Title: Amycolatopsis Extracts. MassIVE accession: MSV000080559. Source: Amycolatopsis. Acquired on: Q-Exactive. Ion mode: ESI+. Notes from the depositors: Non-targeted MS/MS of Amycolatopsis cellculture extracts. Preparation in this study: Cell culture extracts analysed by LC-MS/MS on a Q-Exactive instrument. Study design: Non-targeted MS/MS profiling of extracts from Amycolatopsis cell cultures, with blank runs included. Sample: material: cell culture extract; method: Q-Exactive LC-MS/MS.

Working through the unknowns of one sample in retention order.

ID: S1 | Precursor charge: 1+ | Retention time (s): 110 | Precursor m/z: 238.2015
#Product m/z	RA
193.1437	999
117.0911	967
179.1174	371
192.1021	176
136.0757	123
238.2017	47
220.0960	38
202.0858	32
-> Tentative composition C11H28NO4+. Class: Organooxygen compounds.
Fragment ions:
  117.0911 = C6H13O2+
  193.1437 = C9H21O4+ (loss of C2H7N)
  238.2017 = precursor
Ranked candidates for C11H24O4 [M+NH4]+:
  1-[1-(1-ethoxypropan-2-yloxy)propan-2-yloxy]propan-2-ol, CCOCC(C)OCC(C)OCC(C)O (12%)
  3-[3-(3-ethoxypropoxy)propoxy]propan-1-ol, CCOCCCOCCCOCCCO (5%)
  not listed (83%)

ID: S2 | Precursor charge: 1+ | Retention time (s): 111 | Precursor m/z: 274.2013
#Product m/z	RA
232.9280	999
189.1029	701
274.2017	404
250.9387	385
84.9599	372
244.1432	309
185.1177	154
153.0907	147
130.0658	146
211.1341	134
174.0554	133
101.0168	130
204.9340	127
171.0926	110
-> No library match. No formula scored well.

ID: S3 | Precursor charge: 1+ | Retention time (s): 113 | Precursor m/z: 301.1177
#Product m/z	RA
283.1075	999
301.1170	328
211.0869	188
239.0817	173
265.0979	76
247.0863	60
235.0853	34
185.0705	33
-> [M+H]+ of C16H16N2O4; best candidate, uncertain: 3,4,5-trihydroxy-1-(9H-pyrido[3,4-b]indol-1-yl)pentan-1-one, O=C(CC(O)C(O)CO)c1nccc2c1[nH]c1ccccc12.
Fragment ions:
  211.0869 = C13H11N2O+ (loss of C3H6O3)
  239.0817 = C14H11N2O2+ (loss of C2H6O2)
  247.0863 = C16H11N2O+ (loss of 3 H2O)
  265.0979 = C16H13N2O2+ (loss of 2 H2O)
  283.1075 = C16H15N2O3+ (loss of H2O)
  301.1170 = precursor
Ranked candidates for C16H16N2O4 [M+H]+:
  3,4,5-trihydroxy-1-(9H-pyrido[3,4-b]indol-1-yl)pentan-1-one, O=C(CC(O)C(O)CO)c1nccc2c1[nH]c1ccccc12 (64%)
  3,4,5-trihydroxy-2-(9H-pyrido[3,4-b]indol-1-yl)pentanal, O=CC(c1nccc2c1[nH]c1ccccc12)C(O)C(O)CO (3%)
  not listed (33%)

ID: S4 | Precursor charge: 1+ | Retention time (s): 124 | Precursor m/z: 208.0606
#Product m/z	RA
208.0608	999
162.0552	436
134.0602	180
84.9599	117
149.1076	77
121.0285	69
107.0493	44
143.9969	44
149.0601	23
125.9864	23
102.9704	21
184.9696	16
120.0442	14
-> Ion C10H10NO4+, likely [M+H]+ of C10H9NO4; structure open.
Fragment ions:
  107.0493 = C7H7O+
  121.0285 = C7H5O2+ (loss of C3H5NO2)
  134.0602 = C8H8NO+ (loss of C2H2O3)
  149.0601 = C9H9O2+ (loss of CHNO2)
  162.0552 = C9H8NO2+ (loss of CH2O2)
  208.0608 = precursor

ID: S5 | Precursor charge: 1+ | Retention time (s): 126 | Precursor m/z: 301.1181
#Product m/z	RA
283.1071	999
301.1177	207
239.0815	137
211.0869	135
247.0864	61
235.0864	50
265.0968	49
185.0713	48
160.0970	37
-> [M+H]+ of C16H16N2O4; best candidate, uncertain: 3,4,5-trihydroxy-1-(9H-pyrido[3,4-b]indol-1-yl)pentan-1-one, O=C(CC(O)C(O)CO)c1nccc2c1[nH]c1ccccc12. Class: Harmala alkaloids.
Fragment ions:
  185.0713 = C11H9N2O+
  211.0869 = C13H11N2O+ (loss of C3H6O3)
  235.0864 = C15H11N2O+ (loss of CH6O3)
  239.0815 = C14H11N2O2+ (loss of C2H6O2)
  247.0864 = C16H11N2O+ (loss of 3 H2O)
  265.0968 = C16H13N2O2+ (loss of 2 H2O)
  283.1071 = C16H15N2O3+ (loss of H2O)
  301.1177 = precursor
Ranked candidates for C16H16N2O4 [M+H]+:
  3,4,5-trihydroxy-1-(9H-pyrido[3,4-b]indol-1-yl)pentan-1-one, O=C(CC(O)C(O)CO)c1nccc2c1[nH]c1ccccc12 (64%)
  3,4,5-trihydroxy-2-(9H-pyrido[3,4-b]indol-1-yl)pentanal, O=CC(c1nccc2c1[nH]c1ccccc12)C(O)C(O)CO (3%)
  not listed (33%)

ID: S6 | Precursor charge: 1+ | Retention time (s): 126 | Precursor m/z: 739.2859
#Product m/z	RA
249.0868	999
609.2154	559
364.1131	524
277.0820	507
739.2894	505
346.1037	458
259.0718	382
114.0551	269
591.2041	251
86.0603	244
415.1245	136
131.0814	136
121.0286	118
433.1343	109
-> [M+H]+ of C30H42N8O14; a weak lead is Amychelin, O=CN(O)CCCC(NC(=O)C(CO)NC(=O)C(CO)NC(=O)C(CO)NC(=O)C1COC(c2ccccc2O)=N1)C(=O)NC1CCCN(O)C1=O or something close to it. Class: Carboxylic acids and derivatives.
Fragment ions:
  86.0603 = C4H8NO+
  114.0551 = C5H8NO2+
  121.0286 = C7H5O2+
  131.0814 = C5H11N2O2+
  249.0868 = C12H13N2O4+
  739.2894 = precursor
Ranked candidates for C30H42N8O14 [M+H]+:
  Amychelin, O=CN(O)CCCC(NC(=O)C(CO)NC(=O)C(CO)NC(=O)C(CO)NC(=O)C1COC(c2ccccc2O)=N1)C(=O)NC1CCCN(O)C1=O (42%)
  not listed (58%)

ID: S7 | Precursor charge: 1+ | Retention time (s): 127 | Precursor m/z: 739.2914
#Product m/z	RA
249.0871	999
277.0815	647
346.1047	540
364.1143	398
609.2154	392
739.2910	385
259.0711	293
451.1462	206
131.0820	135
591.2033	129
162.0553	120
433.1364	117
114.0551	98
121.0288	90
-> [M+H]+ of C30H42N8O14; a weak lead is Amychelin, O=CN(O)CCCC(NC(=O)C(CO)NC(=O)C(CO)NC(=O)C(CO)NC(=O)C1COC(c2ccccc2O)=N1)C(=O)NC1CCCN(O)C1=O or something close to it. Class: Carboxylic acids and derivatives.
Fragment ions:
  114.0551 = C5H8NO2+
  121.0288 = C7H5O2+
  131.0820 = C5H11N2O2+
  162.0553 = C9H8NO2+
  249.0871 = C12H13N2O4+
  259.0711 = C13H11N2O4+
  277.0815 = C13H13N2O5+
  739.2910 = precursor
Ranked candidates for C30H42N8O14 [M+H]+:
  Amychelin, O=CN(O)CCCC(NC(=O)C(CO)NC(=O)C(CO)NC(=O)C(CO)NC(=O)C1COC(c2ccccc2O)=N1)C(=O)NC1CCCN(O)C1=O (42%)
  not listed (58%)

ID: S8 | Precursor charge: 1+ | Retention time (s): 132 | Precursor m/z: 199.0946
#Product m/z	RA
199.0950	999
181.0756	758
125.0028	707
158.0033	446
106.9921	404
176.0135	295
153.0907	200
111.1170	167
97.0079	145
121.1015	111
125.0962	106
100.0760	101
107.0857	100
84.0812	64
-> Tentative composition C8H16NaO4+. Much of the strong signal is not assigned to this ion.

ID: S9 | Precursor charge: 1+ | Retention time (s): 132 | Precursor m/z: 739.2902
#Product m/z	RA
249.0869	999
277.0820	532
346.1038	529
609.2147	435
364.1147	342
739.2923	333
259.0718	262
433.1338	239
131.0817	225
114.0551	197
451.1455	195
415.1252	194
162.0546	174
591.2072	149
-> [M+H]+ of C30H42N8O14; a weak lead is Amychelin, O=CN(O)CCCC(NC(=O)C(CO)NC(=O)C(CO)NC(=O)C(CO)NC(=O)C1COC(c2ccccc2O)=N1)C(=O)NC1CCCN(O)C1=O or something close to it. Class: Carboxylic acids and derivatives.
Fragment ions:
  114.0551 = C5H8NO2+
  131.0817 = C5H11N2O2+
  162.0546 = C9H8NO2+
  249.0869 = C12H13N2O4+
  277.0820 = C13H13N2O5+
  739.2923 = precursor
Ranked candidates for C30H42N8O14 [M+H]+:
  Amychelin, O=CN(O)CCCC(NC(=O)C(CO)NC(=O)C(CO)NC(=O)C(CO)NC(=O)C1COC(c2ccccc2O)=N1)C(=O)NC1CCCN(O)C1=O (42%)
  not listed (58%)

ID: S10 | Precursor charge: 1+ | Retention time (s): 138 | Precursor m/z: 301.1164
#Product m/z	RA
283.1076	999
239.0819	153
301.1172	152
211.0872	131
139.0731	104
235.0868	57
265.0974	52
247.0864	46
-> [M+H]+ of C16H16N2O4; best candidate, uncertain: 3,4,5-trihydroxy-1-(9H-pyrido[3,4-b]indol-1-yl)pentan-1-one, O=C(CC(O)C(O)CO)c1nccc2c1[nH]c1ccccc12. Class: Harmala alkaloids.
Fragment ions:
  211.0872 = C13H11N2O+ (loss of C3H6O3)
  235.0868 = C15H11N2O+ (loss of CH6O3)
  239.0819 = C14H11N2O2+ (loss of C2H6O2)
  247.0864 = C16H11N2O+ (loss of 3 H2O)
  265.0974 = C16H13N2O2+ (loss of 2 H2O)
  283.1076 = C16H15N2O3+ (loss of H2O)
  301.1172 = precursor
Ranked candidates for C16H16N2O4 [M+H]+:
  3,4,5-trihydroxy-1-(9H-pyrido[3,4-b]indol-1-yl)pentan-1-one, O=C(CC(O)C(O)CO)c1nccc2c1[nH]c1ccccc12 (63%)
  3,4,5-trihydroxy-2-(9H-pyrido[3,4-b]indol-1-yl)pentanal, O=CC(c1nccc2c1[nH]c1ccccc12)C(O)C(O)CO (3%)
  not listed (34%)

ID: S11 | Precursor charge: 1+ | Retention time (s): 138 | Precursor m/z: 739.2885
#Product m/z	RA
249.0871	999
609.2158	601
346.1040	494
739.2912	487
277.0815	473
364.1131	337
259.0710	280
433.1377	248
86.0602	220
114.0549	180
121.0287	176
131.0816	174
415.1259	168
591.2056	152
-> [M+H]+ of C30H42N8O14; a weak lead is Amychelin, O=CN(O)CCCC(NC(=O)C(CO)NC(=O)C(CO)NC(=O)C(CO)NC(=O)C1COC(c2ccccc2O)=N1)C(=O)NC1CCCN(O)C1=O or something close to it. Class: Carboxylic acids and derivatives.
Fragment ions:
  86.0602 = C4H8NO+
  114.0549 = C5H8NO2+
  121.0287 = C7H5O2+
  131.0816 = C5H11N2O2+
  249.0871 = C12H13N2O4+
  259.0710 = C13H11N2O4+
  277.0815 = C13H13N2O5+
  739.2912 = precursor
Ranked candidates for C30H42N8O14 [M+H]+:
  Amychelin, O=CN(O)CCCC(NC(=O)C(CO)NC(=O)C(CO)NC(=O)C(CO)NC(=O)C1COC(c2ccccc2O)=N1)C(=O)NC1CCCN(O)C1=O (42%)
  not listed (58%)

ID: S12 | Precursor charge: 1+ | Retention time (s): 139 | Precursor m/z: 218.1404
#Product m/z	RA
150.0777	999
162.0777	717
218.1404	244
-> [M+H]+ of C11H15N5; best candidate, uncertain: 9-methyl-N-(3-methylbut-2-enyl)purin-6-amine, CC(C)=CCNc1ncnc2c1ncn2C.
Fragment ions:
  150.0777 = C6H8N5+ (loss of C5H8)
  162.0777 = C7H8N5+ (loss of C4H8)
  218.1404 = precursor
Ranked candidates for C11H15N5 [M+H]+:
  9-methyl-N-(3-methylbut-2-enyl)purin-6-amine, CC(C)=CCNc1ncnc2c1ncn2C (51%)
  CC(C)=CCNc1ncnc2c1cnn2C (7%)
  7-methyl-N-(3-methylbut-2-enyl)purin-6-amine, CC(C)=CCNc1ncnc2ncn(C)c12 (7%)
  not listed (35%)

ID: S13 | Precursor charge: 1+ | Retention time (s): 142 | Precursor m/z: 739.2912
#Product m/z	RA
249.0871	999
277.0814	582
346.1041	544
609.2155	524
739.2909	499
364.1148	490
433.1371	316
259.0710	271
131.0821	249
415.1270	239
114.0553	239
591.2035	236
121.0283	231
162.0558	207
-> [M+H]+ of C30H42N8O14; a weak lead is Amychelin, O=CN(O)CCCC(NC(=O)C(CO)NC(=O)C(CO)NC(=O)C(CO)NC(=O)C1COC(c2ccccc2O)=N1)C(=O)NC1CCCN(O)C1=O or something close to it.
Fragment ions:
  114.0553 = C5H8NO2+
  121.0283 = C7H5O2+
  131.0821 = C5H11N2O2+
  162.0558 = C9H8NO2+
  249.0871 = C12H13N2O4+
  259.0710 = C13H11N2O4+
  277.0814 = C13H13N2O5+
  433.1371 = C19H21N4O8+
  739.2909 = precursor
Ranked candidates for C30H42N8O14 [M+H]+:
  Amychelin, O=CN(O)CCCC(NC(=O)C(CO)NC(=O)C(CO)NC(=O)C(CO)NC(=O)C1COC(c2ccccc2O)=N1)C(=O)NC1CCCN(O)C1=O (42%)
  not listed (58%)

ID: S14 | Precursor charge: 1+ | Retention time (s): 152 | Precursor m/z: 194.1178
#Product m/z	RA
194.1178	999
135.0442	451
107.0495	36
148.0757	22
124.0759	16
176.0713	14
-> [M]+ of C11H16NO2; a weak lead is (4-carboxyphenyl)methyl-trimethylazanium, C[N+](C)(C)Cc1ccc(C(=O)O)cc1 or something close to it.
Fragment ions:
  107.0495 = C7H7O+ (loss of C4H9NO)
  135.0442 = C8H7O2+ (loss of C3H9N)
  148.0757 = C9H10NO+ (loss of C2H6O)
  194.1178 = precursor
Ranked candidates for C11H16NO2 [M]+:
  (4-carboxyphenyl)methyl-trimethylazanium, C[N+](C)(C)Cc1ccc(C(=O)O)cc1 (33%)
  (3-carboxyphenyl)methyl-trimethylazanium, C[N+](C)(C)Cc1cccc(C(=O)O)c1 (6%)
  not listed (61%)

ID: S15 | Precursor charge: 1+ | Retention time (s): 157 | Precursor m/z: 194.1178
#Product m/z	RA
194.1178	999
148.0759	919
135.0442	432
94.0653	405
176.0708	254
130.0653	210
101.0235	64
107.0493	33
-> Ion C11H16NO2+, likely [M+H]+ of C11H15NO2; structure open.
Fragment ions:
  94.0653 = C6H8N+
  130.0653 = C9H8N+ (loss of C2H8O2)
  135.0442 = C8H7O2+ (loss of C3H9N)
  148.0759 = C9H10NO+ (loss of C2H6O)
  194.1178 = precursor
Ranked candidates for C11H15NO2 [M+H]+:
  Ethyl 2-(ethylamino)benzoate, CCNc1ccccc1C(=O)OCC (35%)
  not listed (65%)

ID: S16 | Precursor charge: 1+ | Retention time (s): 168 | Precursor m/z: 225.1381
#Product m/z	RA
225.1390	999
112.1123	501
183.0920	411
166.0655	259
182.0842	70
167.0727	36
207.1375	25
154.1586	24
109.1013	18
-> Tentative composition C15H17N2+. This spectrum alone may not be enough to confirm it.
Fragment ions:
  166.0655 = C12H8N+ (loss of C3H9N)
  182.0842 = C12H10N2+•
  183.0920 = C12H11N2+ (loss of C3H6)
  225.1390 = precursor

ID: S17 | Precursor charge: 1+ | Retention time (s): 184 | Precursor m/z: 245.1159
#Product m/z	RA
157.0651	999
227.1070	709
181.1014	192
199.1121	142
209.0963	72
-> Ion C15H17O3+, likely [M+H]+ of C15H16O3; structure open.
Fragment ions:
  157.0651 = C11H9O+ (loss of C4H8O2)
  181.1014 = C14H13+ (loss of CH2O2 + H2O)
  199.1121 = C14H15O+ (loss of CH2O2)
  209.0963 = C15H13O+ (loss of 2 H2O)
  227.1070 = C15H15O2+ (loss of H2O)

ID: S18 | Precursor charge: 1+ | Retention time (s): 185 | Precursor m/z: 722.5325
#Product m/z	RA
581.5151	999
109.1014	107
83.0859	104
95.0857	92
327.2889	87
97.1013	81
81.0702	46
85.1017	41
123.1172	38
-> Tentative composition C38H77NO9P+.
Fragment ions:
  81.0702 = C6H9+
  83.0859 = C6H11+
  85.1017 = C6H13+
  95.0857 = C7H11+
  97.1013 = C7H13+
  109.1014 = C8H13+
  327.2889 = C20H39O3+
  581.5151 = C36H69O5+

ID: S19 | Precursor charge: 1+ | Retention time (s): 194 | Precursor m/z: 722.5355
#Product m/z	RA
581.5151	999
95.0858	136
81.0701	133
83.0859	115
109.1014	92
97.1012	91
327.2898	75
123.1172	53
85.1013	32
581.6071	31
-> Tentative composition C38H77NO9P+.
Fragment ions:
  81.0701 = C6H9+
  83.0859 = C6H11+
  95.0858 = C7H11+
  97.1012 = C7H13+
  109.1014 = C8H13+
  123.1172 = C9H15+
  327.2898 = C20H39O3+
  581.5151 = C36H69O5+

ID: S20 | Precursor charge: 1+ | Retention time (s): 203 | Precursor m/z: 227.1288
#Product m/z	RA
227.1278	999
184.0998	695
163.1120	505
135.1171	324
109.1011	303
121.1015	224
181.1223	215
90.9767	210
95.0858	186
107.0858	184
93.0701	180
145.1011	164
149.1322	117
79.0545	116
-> Tentative composition C12H19O4+.
Fragment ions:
  79.0545 = C6H7+
  93.0701 = C7H9+
  95.0858 = C7H11+
  107.0858 = C8H11+
  109.1011 = C8H13+
  121.1015 = C9H13+
  135.1171 = C10H15+ (loss of C2H4O4)
  145.1011 = C11H13+ (loss of CH6O4)
  149.1322 = C11H17+ (loss of CH2O4)
  163.1120 = C11H15O+ (loss of CH2O2 + H2O)
  181.1223 = C11H17O2+ (loss of CH2O2)
  227.1278 = precursor

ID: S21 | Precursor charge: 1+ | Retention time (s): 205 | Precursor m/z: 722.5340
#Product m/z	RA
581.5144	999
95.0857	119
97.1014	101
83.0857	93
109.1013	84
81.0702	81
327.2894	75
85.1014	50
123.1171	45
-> Tentative composition C38H77NO9P+.
Fragment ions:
  81.0702 = C6H9+
  83.0857 = C6H11+
  85.1014 = C6H13+
  95.0857 = C7H11+
  97.1014 = C7H13+
  109.1013 = C8H13+
  123.1171 = C9H15+
  327.2894 = C20H39O3+
  581.5144 = C36H69O5+

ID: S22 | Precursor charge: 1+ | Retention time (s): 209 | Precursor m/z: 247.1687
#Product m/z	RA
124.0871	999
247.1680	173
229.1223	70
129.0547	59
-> Tentative composition C16H23O2+. This ion alone may not settle the call.

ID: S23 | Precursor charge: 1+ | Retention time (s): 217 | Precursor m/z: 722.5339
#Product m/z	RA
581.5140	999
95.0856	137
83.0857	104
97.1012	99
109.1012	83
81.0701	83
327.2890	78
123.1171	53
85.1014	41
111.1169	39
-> Tentative composition C38H77NO9P+.
Fragment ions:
  81.0701 = C6H9+
  83.0857 = C6H11+
  85.1014 = C6H13+
  95.0856 = C7H11+
  97.1012 = C7H13+
  109.1012 = C8H13+
  123.1171 = C9H15+
  327.2890 = C20H39O3+
  581.5140 = C36H69O5+

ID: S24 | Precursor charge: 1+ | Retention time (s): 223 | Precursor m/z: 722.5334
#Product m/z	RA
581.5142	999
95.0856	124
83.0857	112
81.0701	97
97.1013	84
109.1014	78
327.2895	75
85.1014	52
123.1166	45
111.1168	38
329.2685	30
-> Tentative composition C38H77NO9P+.
Fragment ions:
  81.0701 = C6H9+
  83.0857 = C6H11+
  85.1014 = C6H13+
  95.0856 = C7H11+
  97.1013 = C7H13+
  109.1014 = C8H13+
  123.1166 = C9H15+
  327.2895 = C20H39O3+
  581.5142 = C36H69O5+

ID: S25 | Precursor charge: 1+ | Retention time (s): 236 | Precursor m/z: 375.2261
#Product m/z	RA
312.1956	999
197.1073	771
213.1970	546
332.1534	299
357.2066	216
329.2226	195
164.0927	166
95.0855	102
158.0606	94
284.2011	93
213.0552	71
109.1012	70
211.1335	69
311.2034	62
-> Ion C21H31N2O4+, likely [M+H]+ of C21H30N2O4; structure open. This scan alone may not settle the call.
Fragment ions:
  95.0855 = C7H11+
  109.1012 = C8H13+
  158.0606 = C10H8NO+
  164.0927 = C6H14NO4+
  197.1073 = C13H13N2+
  211.1335 = C12H19O3+
  213.1970 = C12H25N2O+
  284.2011 = C19H26NO+ (loss of C2H5NO3)
  312.1956 = C20H26NO2+ (loss of CH5NO2)
  329.2226 = C20H29N2O2+ (loss of CH2O2)

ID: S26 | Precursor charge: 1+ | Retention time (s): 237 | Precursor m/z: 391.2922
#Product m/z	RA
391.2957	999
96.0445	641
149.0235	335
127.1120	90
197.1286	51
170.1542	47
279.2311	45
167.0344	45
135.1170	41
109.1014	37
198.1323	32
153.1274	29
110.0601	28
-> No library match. No formula scored well. By mass alone: 135.1170 C10H15+, 127.1120 C8H15O+, 109.1014 C8H13+.

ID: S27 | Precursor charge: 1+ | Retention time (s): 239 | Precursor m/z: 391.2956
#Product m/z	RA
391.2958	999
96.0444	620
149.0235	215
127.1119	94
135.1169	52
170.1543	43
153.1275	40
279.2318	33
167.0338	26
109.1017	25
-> Tentative composition C23H39N2O3+. This scan alone may not settle the call.
Fragment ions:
  96.0444 = C5H6NO+
  109.1017 = C8H13+
  127.1119 = C8H15O+
  135.1169 = C10H15+
  149.0235 = C8H5O3+
  153.1275 = C10H17O+
  170.1543 = C10H20NO+
  279.2318 = C18H31O2+
  391.2958 = precursor

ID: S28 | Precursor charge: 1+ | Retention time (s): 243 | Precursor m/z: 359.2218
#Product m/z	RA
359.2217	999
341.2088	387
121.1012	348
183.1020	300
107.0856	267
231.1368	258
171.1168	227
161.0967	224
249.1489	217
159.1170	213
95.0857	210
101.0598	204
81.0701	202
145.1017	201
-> Ion C22H31O4+, likely [M+H]+ of C22H30O4; structure open.
Fragment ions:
  81.0701 = C6H9+
  95.0857 = C7H11+
  101.0598 = C5H9O2+
  107.0856 = C8H11+
  121.1012 = C9H13+
  145.1017 = C11H13+
  159.1170 = C12H15+
  161.0967 = C11H13O+
  171.1168 = C13H15+
  183.1020 = C10H15O3+
  249.1489 = C15H21O3+
  359.2217 = precursor
Ranked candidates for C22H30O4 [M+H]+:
  Canrenoic acid, CC12CCC(=O)C=C1C=CC1C2CCC2(C)C1CCC2(O)CCC(=O)O (46%)
  not listed (54%)

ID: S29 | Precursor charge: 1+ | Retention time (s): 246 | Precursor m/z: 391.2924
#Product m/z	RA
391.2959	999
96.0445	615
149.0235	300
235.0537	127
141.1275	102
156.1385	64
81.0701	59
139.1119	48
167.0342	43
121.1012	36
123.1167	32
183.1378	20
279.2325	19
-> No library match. No formula scored well. By mass alone: 123.1167 C9H15+, 121.1012 C9H13+, 81.0701 C6H9+.
